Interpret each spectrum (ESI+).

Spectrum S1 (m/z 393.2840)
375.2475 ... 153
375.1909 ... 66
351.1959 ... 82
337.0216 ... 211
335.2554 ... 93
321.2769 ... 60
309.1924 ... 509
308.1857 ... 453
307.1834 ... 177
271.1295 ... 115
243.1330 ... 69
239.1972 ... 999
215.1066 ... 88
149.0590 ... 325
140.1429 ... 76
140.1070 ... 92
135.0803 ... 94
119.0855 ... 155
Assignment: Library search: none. Ranked ion formulas (unconfirmed): C21H37N4O3+ (64% of fragment height). Small ions: 140.1429 C9H18N+, 119.0855 C9H11+. Observed at 13.8 min.

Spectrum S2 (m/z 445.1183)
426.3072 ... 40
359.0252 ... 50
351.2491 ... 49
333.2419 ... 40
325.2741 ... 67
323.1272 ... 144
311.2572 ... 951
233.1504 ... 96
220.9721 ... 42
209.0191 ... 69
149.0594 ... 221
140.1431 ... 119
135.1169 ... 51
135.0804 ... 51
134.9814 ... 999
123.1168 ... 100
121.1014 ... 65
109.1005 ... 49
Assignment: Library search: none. Formula: undetermined. Small ions: 140.1431 C9H18N+, 135.1169 C10H15+, 123.1168 C9H15+, 121.1014 C9H13+. Observed at 13.9 min.

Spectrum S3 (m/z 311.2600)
311.2567 ... 999 (C19H35O3+ precursor)
293.2470 ... 715 (C19H33O2+)
275.2363 ... 233 (C19H31O+)
266.2473 ... 316
265.2520 ... 126 (C18H33O+)
195.1376 ... 188 (C12H19O2+)
165.1634 ... 149 (C12H21+)
163.1478 ... 223 (C12H19+)
151.1478 ... 177 (C11H19+)
149.1322 ... 136 (C11H17+)
137.1322 ... 170 (C10H17+)
137.0957 ... 113 (C9H13O+)
135.1165 ... 159 (C10H15+)
123.1166 ... 876 (C9H15+)
121.1010 ... 166 (C9H13+)
109.1010 ... 353 (C8H13+)
97.1011 ... 127 (C7H13+)
95.0854 ... 265 (C7H11+)
Assignment: Ion formula probably C19H35O3+. Observed at 13.9 min.

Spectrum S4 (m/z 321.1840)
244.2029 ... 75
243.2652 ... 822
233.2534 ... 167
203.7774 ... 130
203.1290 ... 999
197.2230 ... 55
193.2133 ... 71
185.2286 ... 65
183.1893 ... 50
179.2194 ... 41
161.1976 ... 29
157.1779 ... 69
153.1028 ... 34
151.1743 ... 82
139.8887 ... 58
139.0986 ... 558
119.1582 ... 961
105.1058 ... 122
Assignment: Composition C22H25O2+; not identified further. A better scan would help confirm this. Much of the strong signal is not assigned to this ion. Observed at 14.0 min.

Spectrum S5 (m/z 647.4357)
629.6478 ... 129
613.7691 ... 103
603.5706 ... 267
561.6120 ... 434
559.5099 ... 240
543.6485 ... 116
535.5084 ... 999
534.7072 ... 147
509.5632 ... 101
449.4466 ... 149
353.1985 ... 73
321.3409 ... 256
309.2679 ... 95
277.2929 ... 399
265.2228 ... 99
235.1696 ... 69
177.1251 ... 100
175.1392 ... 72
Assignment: Composition C34H63O11+; not identified further. A better scan would help confirm this. Much of the strong signal is not assigned to this ion. Observed at 14.0 min.

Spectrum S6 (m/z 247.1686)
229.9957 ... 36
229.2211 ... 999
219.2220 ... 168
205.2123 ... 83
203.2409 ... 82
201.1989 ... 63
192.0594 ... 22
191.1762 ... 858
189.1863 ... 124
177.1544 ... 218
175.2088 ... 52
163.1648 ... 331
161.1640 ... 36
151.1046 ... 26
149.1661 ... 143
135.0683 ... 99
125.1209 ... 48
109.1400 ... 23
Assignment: Composition C16H23O2+; not identified further. A better scan would help confirm this. Much of the strong signal is not assigned to this ion. Observed at 14.1 min.

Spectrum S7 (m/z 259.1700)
259.1686 ... 999 (C17H23O2+ precursor)
244.1448 ... 29
231.1736 ... 38
231.1374 ... 83 (C15H19O2+)
217.1618 ... 26
217.1217 ... 974 (C14H17O2+)
216.1140 ... 375 (C14H16O2+•)
203.1425 ... 36
203.1063 ... 33
189.1269 ... 54 (C13H17O+)
189.0906 ... 293 (C12H13O2+)
188.0827 ... 68
175.1114 ... 38
161.0957 ... 51 (C11H13O+)
149.0594 ... 29
137.0958 ... 27
135.0800 ... 39
109.1010 ... 35
Assignment: C17H23O2+; most likely C17H22O2 as [M+H]+. No structure assigned. Observed at 14.2 min.

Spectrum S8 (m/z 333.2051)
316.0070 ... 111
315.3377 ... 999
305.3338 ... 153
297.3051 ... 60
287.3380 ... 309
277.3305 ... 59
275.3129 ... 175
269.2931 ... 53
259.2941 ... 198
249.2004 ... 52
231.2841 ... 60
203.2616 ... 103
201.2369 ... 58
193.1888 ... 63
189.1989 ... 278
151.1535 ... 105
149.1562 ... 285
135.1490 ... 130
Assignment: Composition C20H29O4+; not identified further. A better scan would help confirm this. Much of the strong signal is not assigned to this ion. Observed at 14.2 min.

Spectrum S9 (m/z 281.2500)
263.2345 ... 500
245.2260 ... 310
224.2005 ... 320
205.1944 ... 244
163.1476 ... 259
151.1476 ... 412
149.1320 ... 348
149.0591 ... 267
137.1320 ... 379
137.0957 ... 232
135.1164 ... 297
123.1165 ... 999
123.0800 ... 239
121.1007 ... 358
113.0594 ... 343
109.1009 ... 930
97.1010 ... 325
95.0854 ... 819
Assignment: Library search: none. Formula: undetermined. Observed at 14.3 min.

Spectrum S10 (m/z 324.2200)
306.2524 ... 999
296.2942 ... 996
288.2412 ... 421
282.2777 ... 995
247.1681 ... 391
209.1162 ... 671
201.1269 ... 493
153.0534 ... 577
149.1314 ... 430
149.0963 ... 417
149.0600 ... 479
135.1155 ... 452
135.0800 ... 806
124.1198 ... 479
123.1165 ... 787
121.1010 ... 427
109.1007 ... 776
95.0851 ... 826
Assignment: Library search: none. Formula: undetermined. Small ions: 123.1165 C9H15+, 121.1010 C9H13+, 109.1007 C8H13+, 95.0851 C7H11+. Observed at 14.4 min.

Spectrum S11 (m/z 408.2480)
408.2479 ... 170 (C21H34N3O5+ precursor)
390.2376 ... 675 (C21H32N3O4+)
372.2268 ... 435 (C21H30N3O3+)
324.1909 ... 592 (C16H26N3O4+)
323.1805 ... 24
307.1643 ... 47 (C16H23N2O4+)
306.1804 ... 999 (C16H24N3O3+)
288.1700 ... 27
240.1338 ... 23
223.1071 ... 834 (C11H15N2O3+)
222.1231 ... 405 (C11H16N3O2+)
205.0966 ... 44 (C11H13N2O2+)
102.0911 ... 24
Assignment: Ion formula probably C21H34N3O5+. Observed at 14.5 min.

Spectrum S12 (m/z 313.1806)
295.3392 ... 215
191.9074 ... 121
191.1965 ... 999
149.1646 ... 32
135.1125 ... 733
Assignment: Composition C20H25O3+; not identified further. A better scan would help confirm this. Much of the strong signal is not assigned to this ion. Observed at 14.6 min.

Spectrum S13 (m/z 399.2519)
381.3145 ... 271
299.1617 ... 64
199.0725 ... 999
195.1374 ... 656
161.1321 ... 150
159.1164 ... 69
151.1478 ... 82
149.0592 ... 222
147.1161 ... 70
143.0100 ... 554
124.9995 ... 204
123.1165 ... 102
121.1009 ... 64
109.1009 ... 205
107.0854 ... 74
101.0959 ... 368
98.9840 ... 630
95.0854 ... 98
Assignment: Ion formula probably C25H35O4+. Observed at 14.6 min.

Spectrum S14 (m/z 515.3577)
403.2310 ... 32
321.2409 ... 28
277.2159 ... 838 (C18H29O2+)
259.2049 ... 38
233.1896 ... 745 (C16H25O+)
209.1168 ... 164 (C12H17O3+)
191.1061 ... 50 (C12H15O2+)
177.1118 ... 157
167.1068 ... 25
165.0907 ... 564 (C10H13O2+)
163.1116 ... 42 (C11H15O+)
149.0957 ... 73 (C10H13O+)
147.0802 ... 253 (C10H11O+)
133.0857 ... 999
131.0699 ... 24
121.0646 ... 713 (C8H9O+)
119.0491 ... 28
93.0698 ... 29
Assignment: Tentatively CC(C)(C)CC(C)(C)c1ccc(OCCOCCOCCOCCOCCOCCOCCO)cc1 (C28H50O8, [M+H]+). Class: Benzene and substituted derivatives. Observed at 14.6 min.
Candidates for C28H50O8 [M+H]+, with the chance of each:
CC(C)(C)CC(C)(C)c1ccc(OCCOCCOCCOCCOCCOCCOCCO)cc1, p=67%
CCCCCCCCc1ccc(OCCOCCOCCOCCOCCOCCOCCO)cc1, p=3%
something else, p=30%

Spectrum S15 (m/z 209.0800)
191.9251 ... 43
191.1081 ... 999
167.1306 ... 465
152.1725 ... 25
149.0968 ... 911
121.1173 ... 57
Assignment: Ion formula probably C11H13O4+. Much of the strong signal is not assigned to this ion. Observed at 14.7 min.

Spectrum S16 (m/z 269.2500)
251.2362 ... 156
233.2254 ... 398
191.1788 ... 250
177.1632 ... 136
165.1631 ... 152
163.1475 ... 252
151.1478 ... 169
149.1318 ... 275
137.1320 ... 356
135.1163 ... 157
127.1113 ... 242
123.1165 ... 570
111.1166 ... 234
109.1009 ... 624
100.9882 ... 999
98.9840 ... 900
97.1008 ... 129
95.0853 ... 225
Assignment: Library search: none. Formula: undetermined. Observed at 14.7 min.

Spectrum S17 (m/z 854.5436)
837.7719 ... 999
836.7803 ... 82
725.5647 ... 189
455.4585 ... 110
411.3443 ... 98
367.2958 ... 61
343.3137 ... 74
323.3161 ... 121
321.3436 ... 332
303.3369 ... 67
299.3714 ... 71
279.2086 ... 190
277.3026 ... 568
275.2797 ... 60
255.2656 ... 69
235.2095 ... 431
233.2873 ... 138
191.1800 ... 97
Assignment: Composition C42H80NO16+; not identified further. A better scan would help confirm this. Much of the strong signal is not assigned to this ion. Observed at 14.7 min.

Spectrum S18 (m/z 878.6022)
227.1999 ... 999 (C14H27O2+)
133.0855 ... 114 (C6H13O3+)
Assignment: Likely CCCCCCCCCCCC(=O)OCCOCCOCCOCCOCCOCCOCCOCCOCCOCCOCCOCCOCCOCCOCCO or a close isomer (C42H84O17, [M+NH4]+). Class: Fatty Acyls. Observed at 14.7 min.
Candidates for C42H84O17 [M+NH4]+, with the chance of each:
CCCCCCCCCCCC(=O)OCCOCCOCCOCCOCCOCCOCCOCCOCCOCCOCCOCCOCCOCCOCCO, p=75%
something else, p=25%

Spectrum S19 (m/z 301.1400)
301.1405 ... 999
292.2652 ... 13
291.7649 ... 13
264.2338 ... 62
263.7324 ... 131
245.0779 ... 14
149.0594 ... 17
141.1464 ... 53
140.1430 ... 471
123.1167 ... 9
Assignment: Ion formula probably C16H22NaO4+. A better scan would help confirm this. Observed at 14.8 min.

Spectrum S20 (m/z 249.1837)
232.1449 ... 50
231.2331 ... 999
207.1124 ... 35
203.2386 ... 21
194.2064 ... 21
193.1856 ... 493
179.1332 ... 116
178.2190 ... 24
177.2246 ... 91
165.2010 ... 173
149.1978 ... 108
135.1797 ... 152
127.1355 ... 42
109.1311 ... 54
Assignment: Composition C16H25O2+; not identified further. A better scan would help confirm this. Much of the strong signal is not assigned to this ion. Observed at 14.9 min.

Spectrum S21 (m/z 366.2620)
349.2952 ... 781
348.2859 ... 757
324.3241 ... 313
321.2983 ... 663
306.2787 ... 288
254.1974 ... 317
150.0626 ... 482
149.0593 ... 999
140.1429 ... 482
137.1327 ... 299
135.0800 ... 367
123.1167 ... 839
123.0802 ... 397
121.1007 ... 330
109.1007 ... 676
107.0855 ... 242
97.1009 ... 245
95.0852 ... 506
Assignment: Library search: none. Formula: undetermined. Small ions: 140.1429 C9H18N+, 137.1327 C10H17+, 123.1167 C9H15+, 121.1007 C9H13+, 109.1007 C8H13+, 107.0855 C8H11+, 97.1009 C7H13+, 95.0852 C7H11+. Observed at 14.9 min.

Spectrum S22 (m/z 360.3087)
342.2416 ... 241
330.3015 ... 121 (C19H40NO3+)
304.0811 ... 120
282.2779 ... 122 (C18H36NO+)
238.1798 ... 170
202.1434 ... 213 (C10H20NO3+)
166.0944 ... 262
165.0905 ... 307 (C10H13O2+)
150.0618 ... 114
149.0591 ... 266
133.0858 ... 213
123.1164 ... 180 (C9H15+)
122.0971 ... 127
122.0677 ... 829
121.0644 ... 999 (C8H9O+)
109.1005 ... 208 (C8H13+)
95.0853 ... 217 (C7H11+)
91.0542 ... 124 (C7H7+)
Assignment: Ion formula probably C20H42NO4+. The call may need more than this one scan. Observed at 14.9 min.

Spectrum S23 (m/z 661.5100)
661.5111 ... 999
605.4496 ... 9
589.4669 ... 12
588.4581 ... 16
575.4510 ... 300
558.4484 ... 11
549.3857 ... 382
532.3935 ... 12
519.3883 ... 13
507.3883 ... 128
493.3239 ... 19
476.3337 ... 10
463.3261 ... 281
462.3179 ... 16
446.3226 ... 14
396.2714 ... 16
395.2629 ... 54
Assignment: Likely inorganic or metal-containing ion. A better scan would help confirm this. Observed at 14.9 min.

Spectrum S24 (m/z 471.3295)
359.2056 ... 164 (C18H31O7+)
321.2420 ... 25
315.1795 ... 49 (C16H27O6+)
277.2159 ... 800 (C18H29O2+)
271.1534 ... 63 (C14H23O5+)
233.1895 ... 611 (C16H25O+)
209.1168 ... 238 (C12H17O3+)
191.1064 ... 35
177.1118 ... 183
167.1063 ... 23
165.0907 ... 773 (C10H13O2+)
163.1116 ... 30
149.0957 ... 58 (C10H13O+)
147.0801 ... 230 (C10H11O+)
133.0856 ... 999
121.0646 ... 881 (C8H9O+)
119.0489 ... 25
93.0698 ... 37
Assignment: Tentatively CC(C)(C)CC(C)(C)c1ccc(OCCOCCOCCOCCOCCOCCO)cc1 (C26H46O7, [M+H]+). Class: Benzene and substituted derivatives. Observed at 14.9 min.
Candidates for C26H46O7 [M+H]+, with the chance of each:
CC(C)(C)CC(C)(C)c1ccc(OCCOCCOCCOCCOCCOCCO)cc1, p=67%
something else, p=33%

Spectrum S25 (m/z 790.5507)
605.5483 ... 26
227.1999 ... 999 (C14H27O2+)
133.0855 ... 116 (C6H13O3+)
Assignment: Tentatively CCCCCCCCCCCC(=O)OCCOCCOCCOCCOCCOCCOCCOCCOCCOCCOCCOCCOCCO or a related isomer (C38H76O15, [M+NH4]+). A better scan would help confirm this. Observed at 15.0 min.
Candidates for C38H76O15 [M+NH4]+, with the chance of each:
CCCCCCCCCCCC(=O)OCCOCCOCCOCCOCCOCCOCCOCCOCCOCCOCCOCCOCCO, p=66%
something else, p=34%

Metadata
Organism: Homo sapiens
Mass spectrometer: LTQ Orbitrap Velos
Study design: Lipidomics of primary human airway epithelial cells infected with icMERS-CoV or mock-infected, sampled over a 0-48 h time course. The study asks how the host lipid profile changes during coronavirus infection.
Treatment: mock infection
Time: 0 h
Method: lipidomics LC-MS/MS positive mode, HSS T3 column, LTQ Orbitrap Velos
Material: primary human airway epithelial cells
Dataset: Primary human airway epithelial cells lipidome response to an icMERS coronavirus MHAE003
